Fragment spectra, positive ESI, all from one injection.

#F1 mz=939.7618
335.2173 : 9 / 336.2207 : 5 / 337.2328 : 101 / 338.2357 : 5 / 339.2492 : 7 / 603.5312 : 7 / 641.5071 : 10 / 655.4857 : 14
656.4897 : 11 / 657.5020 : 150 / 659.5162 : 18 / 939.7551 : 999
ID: Tentative composition C57H104NaO8+. RT 13.3 min. Collision energy 27.
Peaks: 939.7551 precursor; 655.4857 C39H68NaO6+

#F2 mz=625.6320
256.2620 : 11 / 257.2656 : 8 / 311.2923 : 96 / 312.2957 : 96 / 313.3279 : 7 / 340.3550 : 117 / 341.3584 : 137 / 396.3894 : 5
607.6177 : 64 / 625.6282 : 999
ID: The ion is C40H82NO3+. The selected precursor is its M+1 isotope peak. Confidence 0.98. RT 13.3 min. Collision energy 27.

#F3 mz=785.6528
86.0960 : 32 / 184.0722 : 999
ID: Likely the lipid SM 40:2;O2 (C45H89N2O6P, [M+H]+). Confidence 0.89. RT 13.3 min. Collision energy 27.
Peaks: 184.0722 C5H15NO4P+

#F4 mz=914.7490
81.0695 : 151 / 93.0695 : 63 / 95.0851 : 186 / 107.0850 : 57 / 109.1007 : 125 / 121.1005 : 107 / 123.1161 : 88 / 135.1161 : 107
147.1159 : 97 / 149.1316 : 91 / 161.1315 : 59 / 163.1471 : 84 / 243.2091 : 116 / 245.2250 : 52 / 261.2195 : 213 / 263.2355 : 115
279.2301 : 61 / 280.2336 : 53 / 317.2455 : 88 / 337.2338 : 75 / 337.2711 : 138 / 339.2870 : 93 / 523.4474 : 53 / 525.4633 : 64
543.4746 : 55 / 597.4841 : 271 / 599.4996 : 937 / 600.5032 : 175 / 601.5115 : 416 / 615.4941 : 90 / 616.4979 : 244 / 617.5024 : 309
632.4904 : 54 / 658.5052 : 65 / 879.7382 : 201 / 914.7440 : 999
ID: Tentative composition C55H102NaO8+. The spectrum may be mixed. RT 13.3 min. Collision energy 27.

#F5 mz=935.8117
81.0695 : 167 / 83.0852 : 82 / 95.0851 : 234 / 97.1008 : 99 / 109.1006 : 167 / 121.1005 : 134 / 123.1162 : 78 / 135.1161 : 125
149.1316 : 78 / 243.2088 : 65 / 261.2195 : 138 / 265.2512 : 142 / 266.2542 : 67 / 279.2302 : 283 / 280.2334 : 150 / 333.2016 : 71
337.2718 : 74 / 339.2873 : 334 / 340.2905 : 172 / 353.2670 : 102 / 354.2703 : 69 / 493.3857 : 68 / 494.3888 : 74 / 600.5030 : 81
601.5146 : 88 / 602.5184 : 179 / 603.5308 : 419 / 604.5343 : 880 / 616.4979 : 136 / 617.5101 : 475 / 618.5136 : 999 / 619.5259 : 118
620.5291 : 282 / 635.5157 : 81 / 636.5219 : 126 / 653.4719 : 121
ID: Tentative composition C57H108NO8+. The selected precursor is its M+1 isotope peak. Confidence 0.86. RT 13.4 min. Collision energy 27.

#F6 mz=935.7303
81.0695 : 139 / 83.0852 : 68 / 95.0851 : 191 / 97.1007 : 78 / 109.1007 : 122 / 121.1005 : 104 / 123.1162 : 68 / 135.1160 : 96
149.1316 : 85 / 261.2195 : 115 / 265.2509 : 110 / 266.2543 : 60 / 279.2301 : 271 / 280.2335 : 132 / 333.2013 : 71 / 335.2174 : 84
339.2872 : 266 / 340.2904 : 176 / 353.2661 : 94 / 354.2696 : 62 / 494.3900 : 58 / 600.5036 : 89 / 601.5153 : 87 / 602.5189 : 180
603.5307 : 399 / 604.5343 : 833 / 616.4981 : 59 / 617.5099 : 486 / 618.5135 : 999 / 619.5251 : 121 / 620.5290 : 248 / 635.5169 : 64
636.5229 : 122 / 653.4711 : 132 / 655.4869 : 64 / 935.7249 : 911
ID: Tentative composition C57H100NaO8+. The spectrum may be mixed. RT 13.3 min. Collision energy 27.
Peaks: 935.7249 precursor; 149.1316 C11H17+; 135.1160 C10H15+; 123.1162 C9H15+; 121.1005 C9H13+; 109.1007 C8H13+; 97.1007 C7H13+; 95.0851 C7H11+; 83.0852 C6H11+; 81.0695 C6H9+

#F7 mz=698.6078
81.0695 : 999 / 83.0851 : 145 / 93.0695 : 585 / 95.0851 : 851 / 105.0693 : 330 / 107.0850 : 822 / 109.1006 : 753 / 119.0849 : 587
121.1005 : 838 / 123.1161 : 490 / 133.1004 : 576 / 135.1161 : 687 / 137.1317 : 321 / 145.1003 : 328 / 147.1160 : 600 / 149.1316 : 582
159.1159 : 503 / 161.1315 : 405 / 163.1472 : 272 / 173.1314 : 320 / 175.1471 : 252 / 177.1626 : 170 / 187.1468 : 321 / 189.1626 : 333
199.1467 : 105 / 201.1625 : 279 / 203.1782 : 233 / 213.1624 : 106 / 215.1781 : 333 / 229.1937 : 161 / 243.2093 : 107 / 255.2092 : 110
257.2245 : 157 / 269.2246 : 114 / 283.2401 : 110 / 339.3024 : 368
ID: Ion C45H80NO4+, likely [M+NH4]+ of C45H76O4; structure open. Confidence 0.89. RT 13.3 min. Collision energy 27.
Peaks: 339.3024 C25H39+; 283.2401 C21H31+; 269.2246 C20H29+; 257.2245 C19H29+; 255.2092 C19H27+; 243.2093 C18H27+; 229.1937 C17H25+; 215.1781 C16H23+; 213.1624 C16H21+; 203.1782 C15H23+; 201.1625 C15H21+; 199.1467 C15H19+; 189.1626 C14H21+; 187.1468 C14H19+; 177.1626 C13H21+; 175.1471 C13H19+; 173.1314 C13H17+; 163.1472 C12H19+; 161.1315 C12H17+; 159.1159 C12H15+; 149.1316 C11H17+; 147.1160 C11H15+; 145.1003 C11H13+; 137.1317 C10H17+; 135.1161 C10H15+; 133.1004 C10H13+; 123.1161 C9H15+; 121.1005 C9H13+; 119.0849 C9H11+; 109.1006 C8H13+; 107.0850 C8H11+; 105.0693 C8H9+; 95.0851 C7H11+; 93.0695 C7H9+; 83.0851 C6H11+; 81.0695 C6H9+

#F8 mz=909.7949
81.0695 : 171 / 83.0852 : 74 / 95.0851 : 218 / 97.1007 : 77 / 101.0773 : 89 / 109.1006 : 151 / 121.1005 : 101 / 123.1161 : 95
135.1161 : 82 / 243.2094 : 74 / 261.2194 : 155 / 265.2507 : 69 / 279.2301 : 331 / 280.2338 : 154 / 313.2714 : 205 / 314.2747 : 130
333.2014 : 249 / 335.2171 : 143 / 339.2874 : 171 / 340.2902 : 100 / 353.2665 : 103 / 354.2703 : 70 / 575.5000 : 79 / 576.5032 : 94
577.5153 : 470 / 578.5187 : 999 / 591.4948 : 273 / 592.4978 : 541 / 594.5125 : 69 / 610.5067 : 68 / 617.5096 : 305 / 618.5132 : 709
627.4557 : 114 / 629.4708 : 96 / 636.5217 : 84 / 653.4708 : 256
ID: Tentative composition C55H106NO8+. RT 13.3 min. Collision energy 27.

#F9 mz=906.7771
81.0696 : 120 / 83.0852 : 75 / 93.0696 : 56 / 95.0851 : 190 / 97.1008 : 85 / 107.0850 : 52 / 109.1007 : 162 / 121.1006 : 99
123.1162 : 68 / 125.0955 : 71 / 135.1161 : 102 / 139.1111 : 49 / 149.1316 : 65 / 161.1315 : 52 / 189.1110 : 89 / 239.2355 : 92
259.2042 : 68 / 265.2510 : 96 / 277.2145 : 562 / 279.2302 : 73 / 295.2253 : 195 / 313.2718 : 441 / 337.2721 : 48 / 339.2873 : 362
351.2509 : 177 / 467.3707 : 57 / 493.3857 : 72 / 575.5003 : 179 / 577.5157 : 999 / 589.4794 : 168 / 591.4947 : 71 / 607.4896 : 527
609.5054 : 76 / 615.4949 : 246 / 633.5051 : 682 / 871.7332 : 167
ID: Tentative composition C55H104NO8+. RT 13.3 min. Collision energy 27.
Peaks: 871.7332 C55H99O7+ loss of H2O + NH3; 633.5051 C39H69O6+; 609.5054 C37H69O6+; 607.4896 C37H67O6+; 591.4947 C37H67O5+; 589.4794 C37H65O5+; 577.5157 C37H69O4+; 575.5003 C37H67O4+; 467.3707 C28H51O5+; 351.2509 C21H35O4+; 339.2873 C21H39O3+; 337.2721 C21H37O3+; 313.2718 C19H37O3+; 295.2253 C18H31O3+; 279.2302 C18H31O2+; 277.2145 C18H29O2+; 265.2510 C18H33O+; 259.2042 C18H27O+; 239.2355 C16H31O+; 189.1110 C9H17O4+; 161.1315 C12H17+; 149.1316 C11H17+; 139.1111 C9H15O+; 135.1161 C10H15+; 125.0955 C8H13O+; 123.1162 C9H15+; 121.1006 C9H13+; 109.1007 C8H13+; 107.0850 C8H11+; 97.1008 C7H13+; 95.0851 C7H11+; 93.0696 C7H9+; 83.0852 C6H11+; 81.0696 C6H9+

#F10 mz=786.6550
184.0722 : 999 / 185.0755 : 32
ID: Likely the lipid SM 40:2;O2 (C45H89N2O6P, [M+H]+). The selected precursor is its M+1 isotope peak. Confidence 0.83. The spectrum may be mixed. RT 13.3 min. Collision energy 27.

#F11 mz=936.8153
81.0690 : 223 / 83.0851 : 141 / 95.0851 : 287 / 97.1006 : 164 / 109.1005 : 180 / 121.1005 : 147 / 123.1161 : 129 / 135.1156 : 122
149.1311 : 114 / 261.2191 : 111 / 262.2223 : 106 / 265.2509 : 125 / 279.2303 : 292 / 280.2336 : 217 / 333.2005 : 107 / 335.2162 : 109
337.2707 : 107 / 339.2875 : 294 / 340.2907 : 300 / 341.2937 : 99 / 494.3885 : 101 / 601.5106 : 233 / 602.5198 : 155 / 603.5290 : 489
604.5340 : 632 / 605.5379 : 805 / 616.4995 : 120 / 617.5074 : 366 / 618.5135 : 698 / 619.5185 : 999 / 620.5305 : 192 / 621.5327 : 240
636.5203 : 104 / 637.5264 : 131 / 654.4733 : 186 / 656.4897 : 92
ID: Tentative composition C57H108NO8+. The selected precursor is its M+2 isotope peak. Confidence 0.64. RT 13.4 min. Collision energy 27.

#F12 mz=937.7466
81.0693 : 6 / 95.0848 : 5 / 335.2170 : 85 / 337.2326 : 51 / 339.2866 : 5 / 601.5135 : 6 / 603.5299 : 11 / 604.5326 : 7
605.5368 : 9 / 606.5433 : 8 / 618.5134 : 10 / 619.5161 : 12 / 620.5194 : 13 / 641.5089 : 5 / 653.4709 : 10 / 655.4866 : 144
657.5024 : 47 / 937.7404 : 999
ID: Tentative composition C57H102NaO8+. RT 13.3 min. Collision energy 27.
Peaks: 937.7404 precursor; 653.4709 C39H66NaO6+; 619.5161 C35H71O8+; 605.5368 C35H73O7+; 81.0693 C6H9+

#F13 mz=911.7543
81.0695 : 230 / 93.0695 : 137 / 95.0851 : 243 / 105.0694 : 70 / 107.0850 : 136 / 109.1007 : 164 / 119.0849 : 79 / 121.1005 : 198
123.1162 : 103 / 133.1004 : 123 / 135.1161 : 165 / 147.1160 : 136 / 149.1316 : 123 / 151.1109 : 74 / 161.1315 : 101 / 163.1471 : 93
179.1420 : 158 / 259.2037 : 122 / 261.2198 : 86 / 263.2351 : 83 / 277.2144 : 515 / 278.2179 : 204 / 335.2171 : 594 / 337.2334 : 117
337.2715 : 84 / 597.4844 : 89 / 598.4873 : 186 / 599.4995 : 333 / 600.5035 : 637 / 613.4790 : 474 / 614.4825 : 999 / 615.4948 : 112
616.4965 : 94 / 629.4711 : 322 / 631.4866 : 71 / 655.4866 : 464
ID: Tentative composition C57H100NO7+. RT 13.3 min. Collision energy 27.

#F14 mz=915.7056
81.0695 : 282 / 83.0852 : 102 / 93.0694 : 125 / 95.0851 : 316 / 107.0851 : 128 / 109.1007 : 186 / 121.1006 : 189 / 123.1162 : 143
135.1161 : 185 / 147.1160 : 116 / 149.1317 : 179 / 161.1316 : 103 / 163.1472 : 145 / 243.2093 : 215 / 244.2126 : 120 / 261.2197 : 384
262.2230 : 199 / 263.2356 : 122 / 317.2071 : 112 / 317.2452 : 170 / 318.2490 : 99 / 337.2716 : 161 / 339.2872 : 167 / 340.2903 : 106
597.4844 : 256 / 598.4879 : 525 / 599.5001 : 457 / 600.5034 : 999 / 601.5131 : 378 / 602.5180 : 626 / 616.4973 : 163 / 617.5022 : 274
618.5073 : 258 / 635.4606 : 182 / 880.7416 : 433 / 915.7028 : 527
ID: Tentative composition C57H96NaO7+. The spectrum may be mixed. RT 13.3 min. Collision energy 27.
Peaks: 915.7028 precursor; 617.5022 C37H70NaO5+; 163.1472 C12H19+; 161.1316 C12H17+; 149.1317 C11H17+; 147.1160 C11H15+; 135.1161 C10H15+; 123.1162 C9H15+; 121.1006 C9H13+; 109.1007 C8H13+; 107.0851 C8H11+; 95.0851 C7H11+; 93.0694 C7H9+; 83.0852 C6H11+; 81.0695 C6H9+

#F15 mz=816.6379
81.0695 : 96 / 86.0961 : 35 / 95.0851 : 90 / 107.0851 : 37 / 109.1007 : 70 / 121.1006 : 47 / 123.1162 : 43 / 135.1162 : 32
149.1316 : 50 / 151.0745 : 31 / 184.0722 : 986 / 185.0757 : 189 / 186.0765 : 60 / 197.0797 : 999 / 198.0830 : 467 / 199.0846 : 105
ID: Likely the lipid PC 38:2 (C46H88NO8P, [M+H]+). The selected precursor is its M+2 isotope peak. Confidence 0.75. The spectrum may be mixed. RT 13.3 min. Collision energy 27.

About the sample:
Organism: Helicoverpa armigera
Instrument: Thermo Fusion Tribrid Orbitrap
Sample: method: positive mode; material: whole larvae; treatment: artificial diet with rCanPI-7 protease inhibitor; time: mid response (12-24 h); medium: artificial diet; sample source: Mid
Title: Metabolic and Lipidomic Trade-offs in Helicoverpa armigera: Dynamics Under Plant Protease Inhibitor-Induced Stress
